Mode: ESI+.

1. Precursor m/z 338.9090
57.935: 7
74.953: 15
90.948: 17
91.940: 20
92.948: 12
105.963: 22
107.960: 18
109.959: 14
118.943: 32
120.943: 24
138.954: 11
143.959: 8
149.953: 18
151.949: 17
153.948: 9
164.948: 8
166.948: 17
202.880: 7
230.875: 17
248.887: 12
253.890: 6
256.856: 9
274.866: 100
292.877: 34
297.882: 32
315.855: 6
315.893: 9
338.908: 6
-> Reads as inorganic or metal-containing ion. Retention 350 s.

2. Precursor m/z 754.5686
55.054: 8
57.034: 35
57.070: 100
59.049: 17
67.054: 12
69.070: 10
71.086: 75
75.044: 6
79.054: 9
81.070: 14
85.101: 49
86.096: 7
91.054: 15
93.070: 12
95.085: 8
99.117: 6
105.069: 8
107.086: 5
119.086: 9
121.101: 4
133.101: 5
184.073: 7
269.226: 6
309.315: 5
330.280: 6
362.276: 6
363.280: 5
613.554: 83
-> Fragments with one fitting formula: 85.101 C6H13+, 71.086 C5H11+, 57.070 C4H9+. No formula scored well. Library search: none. Retention 221 s.

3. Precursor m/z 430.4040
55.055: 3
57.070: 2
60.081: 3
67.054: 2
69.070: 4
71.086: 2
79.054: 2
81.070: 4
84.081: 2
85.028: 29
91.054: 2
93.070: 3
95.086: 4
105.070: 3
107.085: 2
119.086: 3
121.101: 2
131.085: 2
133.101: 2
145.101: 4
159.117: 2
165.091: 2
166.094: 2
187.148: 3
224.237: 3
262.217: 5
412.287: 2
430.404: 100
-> Fragments with one fitting formula: 85.028 C4H5O2+, 81.070 C6H9+, 69.070 C5H9+. Possible markers: 85.028 (the acylcarnitine marker). No formula scored well. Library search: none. Retention 170 s.

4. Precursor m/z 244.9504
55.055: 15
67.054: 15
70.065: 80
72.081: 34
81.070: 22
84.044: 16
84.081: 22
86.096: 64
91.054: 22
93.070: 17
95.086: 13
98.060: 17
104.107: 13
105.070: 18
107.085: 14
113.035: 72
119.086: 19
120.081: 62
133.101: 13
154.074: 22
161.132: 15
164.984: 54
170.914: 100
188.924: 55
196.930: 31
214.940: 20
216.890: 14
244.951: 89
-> Losses from the precursor: CH2O to 214.940, HPO3 to 164.984. No formula scored well. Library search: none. Retention 87 s.

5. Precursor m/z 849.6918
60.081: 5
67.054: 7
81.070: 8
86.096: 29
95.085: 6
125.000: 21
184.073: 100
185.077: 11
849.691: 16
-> Fragments with one fitting formula: 86.096 C5H12N+, 81.070 C6H9+, 67.054 C5H7+. No formula scored well. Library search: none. Retention 239 s.

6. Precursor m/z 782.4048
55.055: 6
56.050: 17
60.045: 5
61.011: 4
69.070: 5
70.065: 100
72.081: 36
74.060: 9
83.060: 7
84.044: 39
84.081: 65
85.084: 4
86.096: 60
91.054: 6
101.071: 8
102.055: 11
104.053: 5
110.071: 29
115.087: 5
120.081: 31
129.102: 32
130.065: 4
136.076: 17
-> Fragments with one fitting formula: 86.096 C5H12N+, 84.081 C5H10N+, 70.065 C4H8N+. Possible markers: 86.096 (leucine or isoleucine immonium), 84.081 (lysine or pipecolate immonium), 70.065 (proline immonium). No formula scored well. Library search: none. Retention 150 s.

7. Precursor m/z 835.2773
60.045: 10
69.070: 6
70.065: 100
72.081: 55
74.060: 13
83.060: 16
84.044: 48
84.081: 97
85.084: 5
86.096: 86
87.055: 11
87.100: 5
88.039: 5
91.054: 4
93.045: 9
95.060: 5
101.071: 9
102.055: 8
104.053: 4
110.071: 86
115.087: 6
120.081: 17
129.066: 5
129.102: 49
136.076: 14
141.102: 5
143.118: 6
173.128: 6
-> Fragments with one fitting formula: 110.071 C5H8N3+, 84.081 C5H10N+, 70.065 C4H8N+. Possible markers: 110.071 (histidine immonium), 84.081 (lysine or pipecolate immonium), 70.065 (proline immonium). No formula scored well. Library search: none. Retention 368 s.

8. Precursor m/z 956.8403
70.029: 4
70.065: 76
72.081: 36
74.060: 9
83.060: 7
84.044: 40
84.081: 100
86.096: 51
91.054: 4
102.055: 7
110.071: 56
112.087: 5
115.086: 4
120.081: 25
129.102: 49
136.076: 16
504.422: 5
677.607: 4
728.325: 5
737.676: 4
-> Fragments with one fitting formula: 110.071 C5H8N3+, 84.081 C5H10N+, 70.065 C4H8N+. Possible markers: 110.071 (histidine immonium), 84.081 (lysine or pipecolate immonium), 70.065 (proline immonium). No formula scored well. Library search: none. Retention 376 s.

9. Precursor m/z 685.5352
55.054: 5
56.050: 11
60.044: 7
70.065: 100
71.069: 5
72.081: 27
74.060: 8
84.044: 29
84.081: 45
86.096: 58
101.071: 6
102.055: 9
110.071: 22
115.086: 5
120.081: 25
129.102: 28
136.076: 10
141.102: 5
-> Fragments with one fitting formula: 86.096 C5H12N+, 84.081 C5H10N+, 70.065 C4H8N+. Possible markers: 86.096 (leucine or isoleucine immonium), 84.081 (lysine or pipecolate immonium), 70.065 (proline immonium). Tentative formulas, best first: C38H73N2O8+ (score 0.30, explains 91%). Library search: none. Retention 148 s.

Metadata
Organism or sample type: Mus musculus
Acquired on: Q Exactive
Study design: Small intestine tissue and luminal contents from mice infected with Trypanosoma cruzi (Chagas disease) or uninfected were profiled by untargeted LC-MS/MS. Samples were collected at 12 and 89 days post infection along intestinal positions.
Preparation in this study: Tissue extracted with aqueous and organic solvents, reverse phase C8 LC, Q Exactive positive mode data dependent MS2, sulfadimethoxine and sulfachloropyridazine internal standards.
This injection: health: Chagas disease; material: small intestine tissue; time: 12 days post infection; treatment: Trypanosoma cruzi infection; method: C8 reverse phase, positive mode, Q Exactive ddMS2; setting: ileum; distance from anus: 15 cm
Data set: Mice GIMap Small-Intestine Positive
